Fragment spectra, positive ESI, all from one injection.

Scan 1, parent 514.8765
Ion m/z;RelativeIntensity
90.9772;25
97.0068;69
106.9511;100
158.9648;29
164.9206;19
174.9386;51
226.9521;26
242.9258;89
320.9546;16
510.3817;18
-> Reads as inorganic or metal-containing ion. Estimated probability 0.80. Retention time: 32.9 min. Energy setting: 27.5.

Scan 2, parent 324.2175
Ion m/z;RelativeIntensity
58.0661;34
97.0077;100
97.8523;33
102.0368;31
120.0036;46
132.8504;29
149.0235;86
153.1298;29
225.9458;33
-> Tentative composition C18H30NO4+. A better scan would help confirm this. Much of the strong signal is not assigned to this ion. Retention time: 32.9 min. Energy setting: 27.5.

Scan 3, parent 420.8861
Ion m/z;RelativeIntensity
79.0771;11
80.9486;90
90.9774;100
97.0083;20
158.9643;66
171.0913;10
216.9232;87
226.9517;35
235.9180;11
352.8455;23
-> Reads as inorganic or metal-containing ion. Estimated probability 0.80. Retention time: 32.9 min. Energy setting: 27.5.

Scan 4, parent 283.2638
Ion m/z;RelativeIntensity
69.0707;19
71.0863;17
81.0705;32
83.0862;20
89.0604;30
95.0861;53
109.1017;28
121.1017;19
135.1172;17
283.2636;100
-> C18H35O2+; most likely C18H34O2 as [M+H]+. No structure assigned. Estimated probability 0.78. Retention time: 32.9 min. Energy setting: 27.5.
Peak assignments: 69.0707: C5H9+; 71.0863: C5H11+; 81.0705: C6H9+; 83.0862: C6H11+; 95.0861: C7H11+ (loss of C11H24O2); 109.1017: C8H13+ (loss of C10H22O2); 121.1017: C9H13+ (loss of C9H22O2); 135.1172: C10H15+ (loss of C8H20O2); 283.2636: C18H35O2+ precursor

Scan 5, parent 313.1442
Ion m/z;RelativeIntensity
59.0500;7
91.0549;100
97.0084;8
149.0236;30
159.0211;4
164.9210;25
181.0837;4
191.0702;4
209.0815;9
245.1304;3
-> Likely Benzyl butyl phthalate, CCCCOC(=O)c1ccccc1C(=O)OCc1ccccc1 or a close isomer (C19H20O4, [M+H]+). Class: Benzene and substituted derivatives. Estimated probability 0.81. Retention time: 33.0 min. Energy setting: 27.5.
Chance of each structure for C19H20O4 [M+H]+: Benzyl butyl phthalate, CCCCOC(=O)c1ccccc1C(=O)OCc1ccccc1 (0.81); not listed (0.19)
Peak assignments: 59.0500: C3H7O+; 91.0549: C7H7+; 149.0236: C8H5O3+ (loss of C11H16O); 209.0815: C11H13O4+ (loss of C8H8)

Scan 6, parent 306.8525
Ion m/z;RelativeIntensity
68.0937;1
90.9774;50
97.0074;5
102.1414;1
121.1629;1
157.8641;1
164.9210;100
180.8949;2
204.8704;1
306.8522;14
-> Reads as inorganic or metal-containing ion. Estimated probability 0.80. The spectrum may be mixed. Retention time: 33.0 min. Energy setting: 27.5.

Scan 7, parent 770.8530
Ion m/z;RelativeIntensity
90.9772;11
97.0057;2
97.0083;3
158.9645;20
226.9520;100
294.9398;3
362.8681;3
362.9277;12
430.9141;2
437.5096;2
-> Likely salt cluster ion: C11H11O22Na12+. A better scan would help confirm this. Estimated probability 0.83. Retention time: 32.9 min. Energy setting: 27.5.

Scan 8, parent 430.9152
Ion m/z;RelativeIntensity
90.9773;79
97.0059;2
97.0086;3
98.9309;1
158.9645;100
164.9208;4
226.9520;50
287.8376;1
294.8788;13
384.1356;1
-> Likely salt cluster ion: C6H6O12Na7+. Estimated probability 0.84. Retention time: 33.0 min. Energy setting: 27.5.

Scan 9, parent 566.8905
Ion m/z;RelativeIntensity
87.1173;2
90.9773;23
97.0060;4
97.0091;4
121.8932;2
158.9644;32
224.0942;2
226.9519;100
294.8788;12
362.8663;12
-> Reads as inorganic or metal-containing ion. Estimated probability 0.80. Retention time: 33.0 min. Energy setting: 27.5.

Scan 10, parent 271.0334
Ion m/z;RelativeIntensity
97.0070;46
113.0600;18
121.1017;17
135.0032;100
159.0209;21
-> No annotation. Retention time: 32.9 min. Energy setting: 27.5.

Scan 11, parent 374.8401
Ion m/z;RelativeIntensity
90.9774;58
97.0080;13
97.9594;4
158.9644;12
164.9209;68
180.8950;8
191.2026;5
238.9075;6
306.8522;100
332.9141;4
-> Reads as inorganic or metal-containing ion. Estimated probability 0.80. The spectrum may be mixed. Retention time: 33.0 min. Energy setting: 27.5.

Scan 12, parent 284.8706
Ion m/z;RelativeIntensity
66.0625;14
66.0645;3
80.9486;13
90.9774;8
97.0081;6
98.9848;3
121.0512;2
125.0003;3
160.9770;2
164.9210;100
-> Reads as inorganic or metal-containing ion. Estimated probability 0.65. The spectrum may be mixed. Retention time: 33.0 min. Energy setting: 27.5.

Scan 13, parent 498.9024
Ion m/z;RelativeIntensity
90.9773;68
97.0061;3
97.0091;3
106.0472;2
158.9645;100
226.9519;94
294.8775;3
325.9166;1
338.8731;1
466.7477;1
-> Likely salt cluster ion: C7H3O10F6Na6+. Estimated probability 0.96. Retention time: 32.9 min. Energy setting: 27.5.

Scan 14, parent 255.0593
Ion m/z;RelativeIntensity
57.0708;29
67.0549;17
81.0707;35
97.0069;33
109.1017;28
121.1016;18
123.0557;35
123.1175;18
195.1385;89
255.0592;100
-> Low-mass fragments fit 123.0557 C6H7N2O+. Retention time: 32.9 min. Energy setting: 27.5.

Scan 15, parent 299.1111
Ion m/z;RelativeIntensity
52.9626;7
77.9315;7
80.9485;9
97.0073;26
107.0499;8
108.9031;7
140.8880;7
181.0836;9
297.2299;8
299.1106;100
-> Tentative composition C12H20NaO7+. A better scan would help confirm this. The spectrum may be mixed. Retention time: 33.0 min. Energy setting: 27.5.

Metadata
Source: Homo sapiens
Mass spectrometer: Thermo Q Exactive Orbitrap
Study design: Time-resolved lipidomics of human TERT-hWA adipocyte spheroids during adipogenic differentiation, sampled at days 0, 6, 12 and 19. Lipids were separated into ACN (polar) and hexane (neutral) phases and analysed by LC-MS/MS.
Sample metadata: time: day 12; method: ACN phase; reversed phase C18; positive mode; extract: ACN phase; strain: TERT-hWA; material: Adipocyte spheroids; treatment: adipogenic differentiation cocktail
Study: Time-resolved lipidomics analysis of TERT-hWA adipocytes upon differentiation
